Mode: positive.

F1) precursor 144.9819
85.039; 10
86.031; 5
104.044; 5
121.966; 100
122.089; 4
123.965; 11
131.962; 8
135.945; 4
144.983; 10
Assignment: Reads as inorganic or metal-containing ion. It comes off at 10.0 min.

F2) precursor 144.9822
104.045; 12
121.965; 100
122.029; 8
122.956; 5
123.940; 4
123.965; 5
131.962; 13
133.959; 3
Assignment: Reads as inorganic or metal-containing ion. It comes off at 9.9 min.

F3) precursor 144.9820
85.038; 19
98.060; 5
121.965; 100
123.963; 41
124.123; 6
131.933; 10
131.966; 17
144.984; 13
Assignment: Reads as inorganic or metal-containing ion. It comes off at 10.0 min.

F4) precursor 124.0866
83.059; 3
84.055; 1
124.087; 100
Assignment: The ion is C6H10N3+. This scan alone may not settle the call. It comes off at 9.1 min.

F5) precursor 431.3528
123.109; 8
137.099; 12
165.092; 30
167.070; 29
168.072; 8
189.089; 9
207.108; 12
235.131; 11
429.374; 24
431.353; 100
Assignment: Tentative composition C28H47O3+. It comes off at 8.8 min.

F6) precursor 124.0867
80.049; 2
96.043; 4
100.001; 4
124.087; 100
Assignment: The ion is C6H10N3+. This scan alone may not settle the call. It comes off at 9.8 min.

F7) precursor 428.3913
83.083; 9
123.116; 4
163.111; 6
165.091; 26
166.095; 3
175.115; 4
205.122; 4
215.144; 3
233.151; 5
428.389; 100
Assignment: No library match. Formula: undetermined. It comes off at 9.3 min.

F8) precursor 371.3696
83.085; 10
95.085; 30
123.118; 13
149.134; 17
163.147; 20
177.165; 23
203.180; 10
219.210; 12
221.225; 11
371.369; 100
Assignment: Tentative composition C27H47+. This scan alone may not settle the call. It comes off at 9.5 min.
Annotated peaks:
371.369 precursor
221.225 C16H29+
219.210 C16H27+
203.180 C15H23+
163.147 C12H19+
123.118 C9H15+
95.085 C7H11+
83.085 C6H11+

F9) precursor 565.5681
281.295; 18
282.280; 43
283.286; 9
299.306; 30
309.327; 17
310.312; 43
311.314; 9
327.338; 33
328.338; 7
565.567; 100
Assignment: [M+H]+ of C36H72N2O2; probably N-[2-(hexadecanoylamino)ethyl]octadecanamide, CCCCCCCCCCCCCCCCCC(=O)NCCNC(=O)CCCCCCCCCCCCCCC or a near isomer. It comes off at 9.6 min.
Ranked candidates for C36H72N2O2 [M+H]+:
N-[2-(hexadecanoylamino)ethyl]octadecanamide, CCCCCCCCCCCCCCCCCC(=O)NCCNC(=O)CCCCCCCCCCCCCCC, p=0.73
none of these, p=0.27
Annotated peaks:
565.567 precursor
327.338 C20H43N2O+
310.312 C20H40NO+
309.327 C20H41N2+
299.306 C18H39N2O+
282.280 C18H36NO+
281.295 C18H37N2+

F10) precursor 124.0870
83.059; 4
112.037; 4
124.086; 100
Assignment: The ion is C6H10N3+. This scan alone may not settle the call. It comes off at 9.3 min.

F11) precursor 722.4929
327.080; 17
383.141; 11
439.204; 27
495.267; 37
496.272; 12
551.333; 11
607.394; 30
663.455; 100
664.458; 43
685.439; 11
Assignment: Tentative composition C44H69NO5P+. It comes off at 9.9 min.
Annotated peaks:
663.455 C42H64O4P+
495.267 C30H40O4P+
439.204 C26H32O4P+

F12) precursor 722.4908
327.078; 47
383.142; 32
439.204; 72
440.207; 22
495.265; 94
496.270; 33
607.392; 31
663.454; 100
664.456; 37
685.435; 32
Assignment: Tentative composition C44H69NO5P+. It comes off at 9.9 min.
Annotated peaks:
663.454 C42H64O4P+
607.392 C38H56O4P+
495.265 C30H40O4P+
439.204 C26H32O4P+

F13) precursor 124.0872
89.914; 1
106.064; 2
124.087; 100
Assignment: The ion is C6H10N3+. This scan alone may not settle the call. It comes off at 9.9 min.

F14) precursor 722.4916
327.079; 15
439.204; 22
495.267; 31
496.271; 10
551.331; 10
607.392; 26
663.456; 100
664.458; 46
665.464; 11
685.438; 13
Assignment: Tentative composition C44H69NO5P+. It comes off at 9.9 min.
Annotated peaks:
665.464 C42H66O4P+
663.456 C42H64O4P+
607.392 C38H56O4P+
551.331 C34H48O4P+
495.267 C30H40O4P+
439.204 C26H32O4P+

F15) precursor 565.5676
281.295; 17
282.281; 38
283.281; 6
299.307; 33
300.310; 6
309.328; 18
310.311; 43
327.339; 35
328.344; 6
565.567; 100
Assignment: [M+H]+ of C36H72N2O2; probably N-[2-(hexadecanoylamino)ethyl]octadecanamide, CCCCCCCCCCCCCCCCCC(=O)NCCNC(=O)CCCCCCCCCCCCCCC or a near isomer. It comes off at 9.5 min.
Ranked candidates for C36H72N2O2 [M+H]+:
N-[2-(hexadecanoylamino)ethyl]octadecanamide, CCCCCCCCCCCCCCCCCC(=O)NCCNC(=O)CCCCCCCCCCCCCCC, p=0.72
none of these, p=0.28
Annotated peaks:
565.567 precursor
310.311 C20H40NO+
299.307 C18H39N2O+
282.281 C18H36NO+
281.295 C18H37N2+

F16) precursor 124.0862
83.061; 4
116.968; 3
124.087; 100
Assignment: Tentative composition C6H10N3+. This scan alone may not settle the call. It comes off at 9.8 min.
Annotated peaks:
124.087 precursor
83.061 C4H7N2+

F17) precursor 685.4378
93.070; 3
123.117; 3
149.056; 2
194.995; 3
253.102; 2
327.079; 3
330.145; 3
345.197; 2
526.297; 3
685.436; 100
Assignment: The ion is C42H63NaO4P+. This ion alone may not settle the call. It comes off at 9.9 min.

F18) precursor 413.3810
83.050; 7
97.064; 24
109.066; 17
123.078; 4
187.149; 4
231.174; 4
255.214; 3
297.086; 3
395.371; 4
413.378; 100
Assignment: Tentative composition C29H49O+. This scan alone may not settle the call. It comes off at 9.5 min.
Ranked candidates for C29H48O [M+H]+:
CCC1CC2=CC(=O)CCC2(C)C2CCC3(C)C(C(C)CCCC(C)C)CCC3C12, p=0.07
CC(C)CCCC(C)C1CCC2C3C(CCC12C)C1(C)CCC(=O)C=C1CC3(C)C, p=0.06
CC(C)C(C)CCC(C)C1CCC2C3C(C)CC4=CC(=O)CCC4(C)C3CCC12C, p=0.04
none of these, p=0.83
Annotated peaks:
413.378 precursor
231.174 C16H23O+
187.149 C14H19+
109.066 C7H9O+
97.064 C6H9O+
83.050 C5H7O+

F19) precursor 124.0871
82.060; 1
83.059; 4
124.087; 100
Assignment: The ion is C6H10N3+. This scan alone may not settle the call. It comes off at 8.9 min.

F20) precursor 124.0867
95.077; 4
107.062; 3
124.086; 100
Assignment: The ion is C6H10N3+. This scan alone may not settle the call. It comes off at 8.8 min.

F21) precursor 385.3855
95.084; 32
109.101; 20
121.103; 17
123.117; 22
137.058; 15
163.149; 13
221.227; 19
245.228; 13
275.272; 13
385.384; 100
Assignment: Tentative composition C28H49+. This scan alone may not settle the call. It comes off at 9.7 min.

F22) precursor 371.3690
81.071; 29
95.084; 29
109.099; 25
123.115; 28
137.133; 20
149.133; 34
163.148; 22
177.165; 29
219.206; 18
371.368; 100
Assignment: Tentative composition C27H47+. It comes off at 9.5 min.

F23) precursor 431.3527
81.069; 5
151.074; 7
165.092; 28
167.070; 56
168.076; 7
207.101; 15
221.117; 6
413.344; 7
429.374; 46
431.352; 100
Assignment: Tentative composition C28H47O3+. This scan alone may not settle the call. It comes off at 8.8 min.
Annotated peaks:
431.352 precursor
221.117 C13H17O3+
207.101 C12H15O3+
167.070 C9H11O3+
165.092 C10H13O2+
81.069 C6H9+

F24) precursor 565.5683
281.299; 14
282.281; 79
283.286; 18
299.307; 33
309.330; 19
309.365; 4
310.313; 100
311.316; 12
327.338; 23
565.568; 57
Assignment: The ion is C36H73N2O2+. It comes off at 9.5 min.

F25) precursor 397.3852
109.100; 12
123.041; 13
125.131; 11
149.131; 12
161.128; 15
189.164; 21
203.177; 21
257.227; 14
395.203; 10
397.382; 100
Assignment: The ion is C29H49+. This scan alone may not settle the call. It comes off at 9.8 min.

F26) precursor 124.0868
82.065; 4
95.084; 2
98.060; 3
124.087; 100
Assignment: Likely formula C6H9N3 ([M+H]+, ion C6H10N3+). It comes off at 9.6 min.

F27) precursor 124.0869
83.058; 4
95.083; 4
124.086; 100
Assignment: The ion is C6H10N3+. This scan alone may not settle the call. It comes off at 9.9 min.

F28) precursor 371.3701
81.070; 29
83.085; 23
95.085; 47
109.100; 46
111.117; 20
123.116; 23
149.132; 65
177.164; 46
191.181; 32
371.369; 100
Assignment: The ion is C27H47+. It comes off at 9.4 min.

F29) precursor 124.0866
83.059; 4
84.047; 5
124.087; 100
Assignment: The ion is C6H10N3+. This scan alone may not settle the call. It comes off at 9.2 min.

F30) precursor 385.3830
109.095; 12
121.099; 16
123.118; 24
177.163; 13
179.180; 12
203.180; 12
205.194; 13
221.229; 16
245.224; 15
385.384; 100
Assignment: Tentative composition C28H49+. It comes off at 9.7 min.

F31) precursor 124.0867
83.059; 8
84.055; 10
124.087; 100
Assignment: The ion is C6H10N3+. This scan alone may not settle the call. It comes off at 9.5 min.
Annotated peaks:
124.087 precursor
84.055 C3H6N3+
83.059 C4H7N2+

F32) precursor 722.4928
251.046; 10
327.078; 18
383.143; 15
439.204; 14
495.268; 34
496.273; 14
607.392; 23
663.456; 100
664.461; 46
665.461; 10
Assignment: Tentative composition C44H69NO5P+. It comes off at 9.9 min.
Annotated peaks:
663.456 C42H64O4P+
607.392 C38H56O4P+
495.268 C30H40O4P+
439.204 C26H32O4P+
251.046 C12H12O4P+

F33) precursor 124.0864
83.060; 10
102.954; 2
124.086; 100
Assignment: The ion is C6H10N3+. This scan alone may not settle the call. It comes off at 9.8 min.
Annotated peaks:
124.086 precursor
83.060 C4H7N2+

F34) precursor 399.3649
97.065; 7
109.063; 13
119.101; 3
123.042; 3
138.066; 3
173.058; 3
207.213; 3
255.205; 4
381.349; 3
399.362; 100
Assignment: Tentative composition C28H47O+. This scan alone may not settle the call. It comes off at 9.2 min.

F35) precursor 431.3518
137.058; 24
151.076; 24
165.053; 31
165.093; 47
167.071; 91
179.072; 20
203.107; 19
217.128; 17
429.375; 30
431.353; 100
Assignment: Tentative composition C28H47O3+. This scan alone may not settle the call. It comes off at 8.8 min.

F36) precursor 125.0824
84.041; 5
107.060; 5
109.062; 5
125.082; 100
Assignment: Tentative composition C5H9N4+. This scan alone may not settle the call. It comes off at 10.0 min.
